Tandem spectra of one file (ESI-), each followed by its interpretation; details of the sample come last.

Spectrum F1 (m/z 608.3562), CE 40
281.249 999 C18H33O2-
534.320 386 C26H49NO8P- (C3H6O2 lost)
202.079 313
203.087 248
59.014 244 C2H3O2-
78.959 94 O3P-
201.072 63
168.043 51 C4H11NO4P-
224.070 35
270.075 33
Call: Tentative composition C29H55NO10P-. Likely class: Glycerophospholipids. RT = 27 s.
Structure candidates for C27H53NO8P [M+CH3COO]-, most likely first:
  CCCCCCCCC=CCCCCCCCC(=O)OCC(COP(=O)(O)OCC[N+](C)(C)C)OC=O, p=12%
  none of these, p=88%

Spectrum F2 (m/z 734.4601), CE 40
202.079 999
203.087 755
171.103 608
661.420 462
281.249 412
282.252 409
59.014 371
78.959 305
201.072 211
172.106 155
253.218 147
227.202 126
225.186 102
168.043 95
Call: Small ions: 171.103 C9H15O3-, 59.014 C2H3O2-. No confident formula. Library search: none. RT = 27 s

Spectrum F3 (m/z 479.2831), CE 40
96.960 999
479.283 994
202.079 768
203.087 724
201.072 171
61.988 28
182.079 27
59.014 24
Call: Tentative formulas, best first: C27H43O5S- (79% of fragment height). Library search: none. RT = 28 s

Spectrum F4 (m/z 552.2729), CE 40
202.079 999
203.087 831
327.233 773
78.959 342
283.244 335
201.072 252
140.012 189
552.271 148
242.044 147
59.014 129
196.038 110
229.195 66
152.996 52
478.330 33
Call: Tentative formulas, best first: C28H43NO8P- (91% of fragment height). Top candidate: [M-H]- of C28H44NO8P. If C28H43NO8P-: fragment formulas: 327.233 C22H31O2-, 283.244 C21H31-, 242.044 C6H13NO7P-, 196.038 C5H11NO5P-, 152.996 C3H6O5P-, 140.012 C2H7NO4P-, 78.959 O3P-, 59.014 C2H3O2-. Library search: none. RT = 28 s

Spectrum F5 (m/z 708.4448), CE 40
171.103 999 C9H15O3-
202.079 671
203.087 604
255.233 575 C16H31O2-
634.408 541 C32H61NO9P- (C3H6O2 lost)
59.014 244 C2H3O2-
201.072 154
78.959 91 O3P-
185.119 73 C10H17O3-
648.425 64 C33H63NO9P- (C2H4O2 lost)
480.310 52 C23H47NO7P-
168.043 50 C4H11NO4P-
255.264 42
224.070 39
Call: Likely the lipid PC 25:1;O (C33H64NO9P, [M+CH3COO]-). This scan alone may not settle the call. RT = 31 s

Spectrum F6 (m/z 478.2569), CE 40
253.218 999 C16H29O2-
202.079 303
203.087 257
78.959 147 O3P-
478.258 82 precursor
140.012 73 C2H7NO4P-
201.071 67
152.996 41 C3H6O5P-
242.044 34
196.038 24
281.248 23
202.056 20
Call: Likely formula C22H42NO8P ([M-H]-, ion C22H41NO8P-). Likely class: Glycerophospholipids. RT = 31 s.
Structure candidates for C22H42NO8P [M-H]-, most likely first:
  CCCCCCC=CCCCCCCCC(=O)OCC(COP(=O)(O)OCCN)OC=O (in silico), p=9%
  CCCCCCC=CCCCCCCCC(=O)OC(COC=O)COP(=O)(O)OCCN (in silico), p=6%
  none of these, p=85%

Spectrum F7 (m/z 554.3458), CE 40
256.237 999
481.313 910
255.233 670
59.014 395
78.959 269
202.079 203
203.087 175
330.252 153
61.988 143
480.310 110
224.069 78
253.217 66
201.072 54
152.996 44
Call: Composition C26H53NO9P-; not identified further. RT = 33 s

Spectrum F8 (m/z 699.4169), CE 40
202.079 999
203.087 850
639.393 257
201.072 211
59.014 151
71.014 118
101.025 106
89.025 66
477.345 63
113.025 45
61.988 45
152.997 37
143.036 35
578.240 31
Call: Small ions: 101.025 C4H5O3-, 89.025 C3H5O3-, 71.014 C3H3O2-, 59.014 C2H3O2-. No confident formula. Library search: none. RT = 35 s

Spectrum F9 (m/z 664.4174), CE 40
202.079 999
203.087 807
255.234 302 C16H31O2-
125.097 220 C8H13O-
201.072 193
201.112 175
59.014 128 C2H3O2-
78.959 92 O3P-
664.420 87 precursor
202.103 47
141.017 45
61.988 39
97.066 32
152.997 32
Call: A weak lead: PC 25:1;O2, C33H64NO10P, [M-H]-. RT = 35 s

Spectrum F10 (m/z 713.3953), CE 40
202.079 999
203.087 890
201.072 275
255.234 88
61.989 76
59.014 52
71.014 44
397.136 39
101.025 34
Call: Small ions: 59.014 C2H3O2-. Tentative formulas, best first: C46H53N2O5- (95% of fragment height). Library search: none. RT = 36 s

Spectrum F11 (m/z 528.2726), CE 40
303.233 999 C20H31O2-
202.079 885
203.087 697
78.959 215 O3P-
201.071 194
140.011 122
528.279 101
242.043 91
59.014 91 C2H3O2-
259.243 79 C19H31-
196.038 63
61.988 32
202.978 23
377.250 23
Call: Tentative composition C24H44NNaO8P-. Likely class: Glycerophospholipids. Another ion of the same compound would help confirm this. RT = 36 s

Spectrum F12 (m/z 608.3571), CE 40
202.079 999
203.087 902
281.249 504 C18H33O2-
59.014 212 C2H3O2-
201.072 207
534.317 190
78.959 138 O3P-
309.279 70 C20H37O2-
61.988 51
601.925 40
141.018 37
525.724 35
157.029 34
248.937 31
Call: Tentative composition C29H55NO10P-. Likely class: Glycerophospholipids. RT = 38 s.
Structure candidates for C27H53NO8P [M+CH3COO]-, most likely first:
  CCCCCCCCC=CCCCCCCCC(=O)OCC(COP(=O)(O)OCC[N+](C)(C)C)OC=O, p=12%
  none of these, p=88%

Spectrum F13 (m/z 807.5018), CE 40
202.079 999
203.087 809
807.504 237 precursor
253.217 169 C16H29O2-
201.072 155
78.959 145 O3P-
61.989 136
255.233 129 C16H31O2-
241.012 106 C6H10O8P-
152.996 90 C3H6O5P-
283.264 56 C18H35O2-
96.970 42 H2O4P-
529.161 35
138.888 32
Call: Composition C41H76O13P-; not identified further. Likely class: Glycerophospholipids. This scan alone may not settle the call. RT = 38 s

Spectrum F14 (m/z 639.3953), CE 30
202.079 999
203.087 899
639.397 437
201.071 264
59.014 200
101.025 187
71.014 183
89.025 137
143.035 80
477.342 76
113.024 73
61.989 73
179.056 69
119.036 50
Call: Small ions: 143.035 C6H7O4-, 119.036 C4H7O4-, 113.024 C5H5O3-, 101.025 C4H5O3-, 89.025 C3H5O3-, 71.014 C3H3O2-, 59.014 C2H3O2-. No confident formula. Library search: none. RT = 38 s

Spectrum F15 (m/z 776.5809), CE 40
202.079 999
203.087 769
253.218 422 C16H29O2-
702.540 216
201.072 205
59.014 76 C2H3O2-
78.959 59 O3P-
61.989 50
241.218 44 C15H29O2-
267.234 35
206.836 31
126.134 26
Call: Likely the lipid PC O-33:1 (C41H82NO7P, [M+HCOO]-). RT = 39 s

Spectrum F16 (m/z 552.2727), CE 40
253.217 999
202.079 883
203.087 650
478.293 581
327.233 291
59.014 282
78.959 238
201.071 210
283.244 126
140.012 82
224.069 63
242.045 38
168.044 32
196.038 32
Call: Tentative formulas, best first: C28H43NO8P- (91% of fragment height). Top candidate: [M-H]- of C28H44NO8P. If C28H43NO8P-: peaks explained: 327.233 C22H31O2-, 283.244 C21H31-, 253.217 C16H29O2-, 224.069 C7H15NO5P-, 140.012 C2H7NO4P-, 78.959 O3P-, 59.014 C2H3O2-. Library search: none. The spectrum may be mixed. RT = 39 s

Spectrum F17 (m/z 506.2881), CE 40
281.249 999 C18H33O2-
202.079 435
203.087 400
78.959 126 O3P-
201.071 117
140.012 44 C2H7NO4P-
253.218 39
224.069 32
242.044 27
202.103 24
Call: Likely formula C24H46NO8P ([M-H]-, ion C24H45NO8P-). Likely class: Glycerophospholipids. RT = 39 s.
Structure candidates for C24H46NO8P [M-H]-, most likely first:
  CCCCCCCCC=CCCCCCCCC(=O)OCC(COP(=O)(O)OCCN)OC=O (in silico), p=9%
  CCCCCCCCC=CCCCCCCCC(=O)OC(COC=O)COP(=O)(O)OCCN (in silico), p=8%
  none of these, p=83%

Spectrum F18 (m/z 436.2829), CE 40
202.079 999
203.087 844
436.283 601 precursor
78.959 535 O3P-
201.072 249
140.012 193 C2H7NO4P-
196.038 160 C5H11NO5P-
239.238 135 C16H31O-
152.996 75 C3H6O5P-
202.103 54
354.055 28
179.903 24
Call: A weak lead: LPE O-16:1, C21H44NO6P, [M-H]-. RT = 39 s

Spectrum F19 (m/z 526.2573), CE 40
202.079 999
203.087 847
301.218 399 C20H29O2-
227.201 258 C14H27O2-
78.959 214 O3P-
201.072 204
329.248 183
452.279 142
59.014 124 C2H3O2-
257.228 78 C19H29-
140.012 75 C2H7NO4P-
242.044 59 C6H13NO7P-
196.039 40 C5H11NO5P-
84.035 32
Call: Likely formula C26H42NO8P ([M-H]-, ion C26H41NO8P-). Likely class: Glycerophospholipids. RT = 40 s.
Structure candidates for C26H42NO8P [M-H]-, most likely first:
  CCC=CCC=CCC=CCC=CCC=CCCCC(=O)OC(COC=O)COP(=O)(O)OCCN (in silico), p=9%
  CCC=CCC=CCC=CCC=CCC=CCCCC(=O)OCC(COP(=O)(O)OCCN)OC=O (in silico), p=7%
  none of these, p=84%

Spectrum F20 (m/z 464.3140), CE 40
202.079 999
203.087 829
464.315 334 precursor
78.959 278 O3P-
201.072 258
140.012 93 C2H7NO4P-
196.038 76 C5H11NO5P-
267.234 74 C17H31O2-
267.268 58
176.025 30
57.935 26
Call: Likely formula C23H48NO6P ([M-H]-, ion C23H47NO6P-). Likely class: Glycerophospholipids. RT = 41 s

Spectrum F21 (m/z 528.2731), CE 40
202.079 999
203.087 832
303.233 719 C20H31O2-
201.072 278
78.959 168 O3P-
140.012 110 C2H7NO4P-
242.044 82 C6H13NO7P-
61.989 72
59.014 64 C2H3O2-
528.280 53 precursor
56.899 34
249.215 34
58.982 31
87.871 31
Call: Tentative composition C26H43NO8P-. RT = 41 s.
Structure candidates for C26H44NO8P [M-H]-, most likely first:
  CCCCCC=CCC=CCC=CCC=CCCCC(=O)OC(COC=O)COP(=O)(O)OCCN (in silico), p=13%
  CCCCCC=CCC=CCC=CCC=CCCCC(=O)OCC(COP(=O)(O)OCCN)OC=O (in silico), p=3%
  none of these, p=84%

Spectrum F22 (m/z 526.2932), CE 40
202.079 999
203.087 796
301.217 403 C20H29O2-
227.202 310 C14H27O2-
329.248 254 C22H33O2-
78.959 240 O3P-
201.071 223
452.277 154
59.014 133 C2H3O2-
140.012 115 C2H7NO4P-
61.989 69
196.039 68 C5H11NO5P-
526.288 65
257.227 63 C19H29-
Call: Tentative composition C27H45NO7P-. The call may need more than this one scan. The spectrum may be mixed. RT = 41 s.
Structure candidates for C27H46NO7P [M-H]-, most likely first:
  CCC=CCC=CCC=CCC=CCC=CCCCC(=O)OCC(O)COP(=O)(O)OCCN(C)C (in silico), p=11%
  none of these, p=89%

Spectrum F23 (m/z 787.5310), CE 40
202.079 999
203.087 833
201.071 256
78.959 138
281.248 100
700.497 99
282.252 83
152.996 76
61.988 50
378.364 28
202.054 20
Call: Likely the lipid PS 36:2 (C42H78NO10P, [M-H]-). What was isolated is the M+1 isotope of that ion. RT = 42 s

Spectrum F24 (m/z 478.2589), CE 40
281.249 999 C18H33O2-
202.079 602
203.087 485
253.218 463 C16H29O2-
78.959 166 O3P-
201.071 119
196.039 78 C5H11NO5P-
140.012 59 C2H7NO4P-
253.250 32
214.047 26
152.996 23
Call: Likely formula C22H42NO8P ([M-H]-, ion C22H41NO8P-). Likely class: Glycerophospholipids. The spectrum may be mixed. RT = 42 s.
Structure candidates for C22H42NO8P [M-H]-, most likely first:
  CCCCCCC=CCCCCCCCC(=O)OCC(COP(=O)(O)OCCN)OC=O (in silico), p=9%
  CCCCCCC=CCCCCCCCC(=O)OC(COC=O)COP(=O)(O)OCCN (in silico), p=6%
  none of these, p=85%

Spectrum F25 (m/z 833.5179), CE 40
202.079 999
203.087 796
201.071 190
78.959 167 O3P-
833.524 162 precursor
281.248 155 C18H33O2-
253.217 110 C16H29O2-
61.989 102
241.012 75 C6H10O8P-
202.056 57
152.996 36
209.106 32
650.938 30
203.052 29
Call: Composition C43H78O13P-; not identified further. Likely class: Glycerophospholipids. This scan alone may not settle the call. RT = 43 s

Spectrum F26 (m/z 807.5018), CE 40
202.079 999
203.087 849
201.072 220
807.497 195 precursor
255.234 136
253.216 130
78.959 120 O3P-
61.989 111
241.013 81 C6H10O8P-
152.996 54 C3H6O5P-
282.247 31
520.550 29
491.248 28
117.837 27
Call: Composition C41H76O13P-; not identified further. Likely class: Glycerophospholipids. This scan alone may not settle the call. RT = 43 s

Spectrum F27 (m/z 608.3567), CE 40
202.079 999
203.087 804
281.249 223 C18H33O2-
201.072 209
59.014 87 C2H3O2-
534.325 77
78.959 50 O3P-
61.988 47
309.281 41
111.137 33
202.057 32
228.986 30
117.155 28
293.763 28
Call: Tentative composition C29H55NO10P-. Likely class: Glycerophospholipids. RT = 43 s.
Structure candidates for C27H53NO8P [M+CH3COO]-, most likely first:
  CCCCCCCCC=CCCCCCCCC(=O)OCC(COP(=O)(O)OCC[N+](C)(C)C)OC=O, p=12%
  none of these, p=88%

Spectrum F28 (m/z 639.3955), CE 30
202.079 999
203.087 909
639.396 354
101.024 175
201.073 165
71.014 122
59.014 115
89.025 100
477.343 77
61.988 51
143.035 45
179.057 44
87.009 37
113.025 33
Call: Small ions: 101.024 C4H5O3-, 89.025 C3H5O3-, 71.014 C3H3O2-, 59.014 C2H3O2-. No confident formula. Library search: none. RT = 43 s

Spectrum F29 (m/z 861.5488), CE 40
202.079 999
203.087 847
201.072 185
281.248 165 C18H33O2-
78.959 91 O3P-
861.541 78 precursor
61.989 77
477.338 35
835.208 34
209.266 31
477.694 31
152.995 30
433.718 30
Call: Likely formula C45H83O13P ([M-H]-, ion C45H82O13P-). Likely class: Glycerophospholipids. This scan alone may not settle the call. RT = 44 s

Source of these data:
Acquired on: Thermo Orbitrap Exploris 120
Run type: pooled QC
Run details: chromatography: HILIC; Atlantis Premier BEH Z-HILIC Column (2.1 × 100 mm, 1.7 μm); material: Tumor cells
Data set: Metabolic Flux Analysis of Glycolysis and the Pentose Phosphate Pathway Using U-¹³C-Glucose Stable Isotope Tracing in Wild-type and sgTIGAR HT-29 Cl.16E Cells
